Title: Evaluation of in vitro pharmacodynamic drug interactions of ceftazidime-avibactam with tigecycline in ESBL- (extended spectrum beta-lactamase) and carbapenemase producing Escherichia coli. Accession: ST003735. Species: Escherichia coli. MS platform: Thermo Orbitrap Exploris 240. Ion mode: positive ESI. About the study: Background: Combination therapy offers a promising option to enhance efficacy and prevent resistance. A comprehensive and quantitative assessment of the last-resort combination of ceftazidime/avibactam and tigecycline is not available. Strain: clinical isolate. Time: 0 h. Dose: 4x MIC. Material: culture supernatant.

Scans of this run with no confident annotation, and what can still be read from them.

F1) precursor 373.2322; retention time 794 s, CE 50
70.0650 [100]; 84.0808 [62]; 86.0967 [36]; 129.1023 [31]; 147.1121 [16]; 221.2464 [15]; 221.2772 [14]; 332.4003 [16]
Low-mass fragments fit 129.1023 C6H13N2O+, 86.0967 C5H12N+, 84.0808 C5H10N+, 70.0650 C4H8N+. Formula candidates: C18H33N2O6+, score 0.33. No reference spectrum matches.

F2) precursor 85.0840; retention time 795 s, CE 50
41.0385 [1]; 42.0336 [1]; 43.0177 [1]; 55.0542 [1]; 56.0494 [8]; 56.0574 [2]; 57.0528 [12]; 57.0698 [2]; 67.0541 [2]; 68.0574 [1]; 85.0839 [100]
The ion is C5H10N+. The selected precursor is its M+1 isotope peak.

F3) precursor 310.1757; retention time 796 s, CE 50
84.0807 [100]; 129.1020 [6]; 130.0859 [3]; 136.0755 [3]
[M+H]+ of C15H23N3O4; a weak lead is H-Lys-Tyr-OH, NCCCCC(N)C(=O)NC(Cc1ccc(O)cc1)C(=O)O or something close to it. Class: Carboxylic acids and derivatives. (p = 0.53).
Peaks:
84.0807: C5H10N+
129.1020: C6H13N2O+ loss of C9H11NO3
Chance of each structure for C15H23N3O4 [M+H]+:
H-Lys-Tyr-OH, NCCCCC(N)C(=O)NC(Cc1ccc(O)cc1)C(=O)O 0.47
tyrosyllysine, NCCCCC(NC(=O)C(N)Cc1ccc(O)cc1)C(=O)O 0.07
something else 0.46

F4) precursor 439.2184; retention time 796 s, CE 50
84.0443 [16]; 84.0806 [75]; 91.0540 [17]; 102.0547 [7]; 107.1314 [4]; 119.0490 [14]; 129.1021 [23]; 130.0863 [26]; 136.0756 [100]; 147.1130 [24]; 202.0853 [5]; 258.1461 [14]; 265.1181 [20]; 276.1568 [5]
[M+H]+ of C20H30N4O7; probably Tyr-Glu-Lys, NCCCCC(NC(=O)C(CCC(=O)O)NC(=O)C(N)Cc1ccc(O)cc1)C(=O)O or a near isomer. Class: Polypeptides. (p = 0.71).
Peaks:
84.0443: C4H6NO+
84.0806: C5H10N+
91.0540: C7H7+
102.0547: C4H8NO2+
119.0490: C8H7O+
129.1021: C6H13N2O+
130.0863: C6H12NO2+
136.0756: C8H10NO+
147.1130: C6H15N2O2+
202.0853: C12H12NO2+
265.1181: C13H17N2O4+ loss of C7H14N2O3
Chance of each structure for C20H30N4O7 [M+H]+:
Tyr-Glu-Lys, NCCCCC(NC(=O)C(CCC(=O)O)NC(=O)C(N)Cc1ccc(O)cc1)C(=O)O 0.71
something else 0.29

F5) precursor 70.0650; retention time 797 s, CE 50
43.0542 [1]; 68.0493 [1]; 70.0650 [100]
The ion is C4H8N+. Possibly formed in the source. (p = 0.99).
Peaks:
43.0542: C3H7+ loss of HCN
70.0650: precursor

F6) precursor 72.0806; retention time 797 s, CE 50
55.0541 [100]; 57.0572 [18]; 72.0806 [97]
The ion is C4H10N+. Possibly formed in the source. (p = 1.00).
Peaks:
55.0541: C4H7+ loss of NH3
72.0806: precursor

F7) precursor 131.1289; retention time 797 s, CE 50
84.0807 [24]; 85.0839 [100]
The ion is C5H15N4+. Much of the strong signal is not assigned to this ion. The spectrum may be mixed.

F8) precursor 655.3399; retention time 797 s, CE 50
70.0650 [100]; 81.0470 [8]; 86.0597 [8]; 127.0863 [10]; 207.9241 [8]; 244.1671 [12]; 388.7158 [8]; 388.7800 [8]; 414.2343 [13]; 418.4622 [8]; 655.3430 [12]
Low-mass fragments fit 127.0863 C6H11N2O+, 86.0597 C4H8NO+, 70.0650 C4H8N+. No confident formula. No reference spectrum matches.

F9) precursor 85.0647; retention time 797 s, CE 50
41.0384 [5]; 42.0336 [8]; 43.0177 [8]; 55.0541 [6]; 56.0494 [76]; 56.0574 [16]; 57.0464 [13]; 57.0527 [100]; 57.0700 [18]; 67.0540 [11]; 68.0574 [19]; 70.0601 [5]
Best ion formula, uncertain: C5H9O+. The spectrum may be mixed.

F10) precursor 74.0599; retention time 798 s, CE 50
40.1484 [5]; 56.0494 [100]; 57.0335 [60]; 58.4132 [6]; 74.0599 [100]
Ion C3H8NO+, likely [M+H]+ of C3H7NO; structure open. (p = 0.89).
Peaks:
56.0494: C3H6N+ loss of H2O
57.0335: C3H5O+ loss of NH3
74.0599: precursor
Chance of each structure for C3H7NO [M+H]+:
Aminoacetone, CC(=O)CN 0.39
Propanamide, CCC(N)=O 0.09
2-aminoprop-2-en-1-ol, C=C(N)CO 0.03
something else 0.49

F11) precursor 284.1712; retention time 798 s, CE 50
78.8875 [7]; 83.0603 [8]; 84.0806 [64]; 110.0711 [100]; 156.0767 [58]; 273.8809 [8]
[M+H]+ of C12H21N5O3; probably lysylhistidine, NCCCCC(N)C(=O)NC(Cc1cnc[nH]1)C(=O)O or a near isomer. Class: Carboxylic acids and derivatives. (p = 0.72).
Peaks:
83.0603: C4H7N2+
84.0806: C5H10N+
110.0711: C5H8N3+ loss of C7H14N2O3
156.0767: C6H10N3O2+ loss of C6H12N2O
Chance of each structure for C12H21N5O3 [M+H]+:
lysylhistidine, NCCCCC(N)C(=O)NC(Cc1cnc[nH]1)C(=O)O 0.72
something else 0.28

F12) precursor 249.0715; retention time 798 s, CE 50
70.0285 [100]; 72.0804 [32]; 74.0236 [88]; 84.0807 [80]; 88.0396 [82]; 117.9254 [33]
[M+H]+ of C8H12N2O7; a weak lead is Aspartyl-Aspartate, NC(CC(=O)O)C(=O)NC(CC(=O)O)C(=O)O or something close to it. Class: Carboxylic acids and derivatives. (p = 0.56).
Peaks:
70.0285: C3H4NO+ loss of C5H9NO6
72.0804: C4H10N+ loss of C4H3NO7
74.0236: C2H4NO2+ loss of C6H9NO5
84.0807: C5H10N+ loss of C3H3NO7
88.0396: C3H6NO2+ loss of C5H7NO5
Chance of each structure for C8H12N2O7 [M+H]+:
Aspartyl-Aspartate, NC(CC(=O)O)C(=O)NC(CC(=O)O)C(=O)O 0.56
2-((S)-3-Amino-3-carboxypropanamido)succinic acid, NC(CC(=O)NC(CC(=O)O)C(=O)O)C(=O)O 0.04
NC(CC(=O)OC(=O)C(N)CC(=O)O)C(=O)O 0.03
something else 0.37

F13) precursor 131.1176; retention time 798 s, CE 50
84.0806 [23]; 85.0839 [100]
Ion C6H15N2O+, likely [M+H]+ of C6H14N2O; structure open. Much of the strong signal is not assigned to this ion. The spectrum may be mixed.

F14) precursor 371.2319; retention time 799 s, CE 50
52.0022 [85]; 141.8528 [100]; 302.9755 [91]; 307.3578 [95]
Best ion formula, uncertain: C22H31N2O3+. A better scan would help confirm this. Much of the strong signal is not assigned to this ion.

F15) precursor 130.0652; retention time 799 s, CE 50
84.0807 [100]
Best ion formula, uncertain: C9H8N+. Possibly formed in the source. Much of the strong signal is not assigned to this ion. The spectrum may be mixed.

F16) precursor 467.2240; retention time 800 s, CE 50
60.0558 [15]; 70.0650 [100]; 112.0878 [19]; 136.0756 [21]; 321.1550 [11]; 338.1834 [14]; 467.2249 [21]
[M+H]+ of C20H30N6O7; a weak lead is Arg-Tyr-Glu, NC(N)=NCCCC(N)C(=O)NC(Cc1ccc(O)cc1)C(=O)NC(CCC(=O)O)C(=O)O or something close to it. Class: Polypeptides. (p = 0.52).
Peaks:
70.0650: C4H8N+
136.0756: C8H10NO+
321.1550: C15H21N4O4+ loss of C5H10N2O3
338.1834: C17H26N2O5+•
467.2249: precursor
Chance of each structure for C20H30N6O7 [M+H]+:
Arg-Tyr-Glu, NC(N)=NCCCC(N)C(=O)NC(Cc1ccc(O)cc1)C(=O)NC(CCC(=O)O)C(=O)O 0.30
something else 0.70

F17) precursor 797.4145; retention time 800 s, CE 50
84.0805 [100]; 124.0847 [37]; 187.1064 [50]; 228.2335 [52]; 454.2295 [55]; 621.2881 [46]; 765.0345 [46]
Best ion formula, uncertain: C32H58N10NaO12+. This ion alone may not settle the call. (p = 0.51).
Peaks:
84.0805: C5H10N+
124.0847: C4H11N3Na+

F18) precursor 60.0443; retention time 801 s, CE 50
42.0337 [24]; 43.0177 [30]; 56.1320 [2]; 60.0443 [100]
The ion is C2H6NO+. Class: Carboximidic acids and derivatives. Possibly formed in the source. (p = 1.00).
Peaks:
42.0337: C2H4N+ loss of H2O
43.0177: C2H3O+ loss of NH3
60.0443: precursor

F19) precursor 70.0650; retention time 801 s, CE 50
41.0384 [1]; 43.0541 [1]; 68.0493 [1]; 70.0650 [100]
The ion is C4H8N+. Possibly formed in the source. (p = 0.99).
Peaks:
41.0384: C3H5+ loss of CH3N
43.0541: C3H7+ loss of HCN
70.0650: precursor
